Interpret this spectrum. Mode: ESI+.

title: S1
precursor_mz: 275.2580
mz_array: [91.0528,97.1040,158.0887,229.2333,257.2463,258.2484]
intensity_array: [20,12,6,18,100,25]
label: [null,null,null,null,"C16H33O2+ (loss of H2O)",null]
Result: Ion C16H35O3+, likely [M+H]+ of C16H34O3; structure open. Confidence 0.84. RT = 7.6 min

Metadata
Organism: Homo sapiens
Mass spectrometer: maXis
Study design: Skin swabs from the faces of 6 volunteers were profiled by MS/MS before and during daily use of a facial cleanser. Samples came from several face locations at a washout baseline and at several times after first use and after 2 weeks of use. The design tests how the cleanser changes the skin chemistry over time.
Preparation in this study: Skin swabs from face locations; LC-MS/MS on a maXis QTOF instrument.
This injection: time: day 14, 0 hours after use; treatment: Colgate facial cleanser; material: facial skin swab
Data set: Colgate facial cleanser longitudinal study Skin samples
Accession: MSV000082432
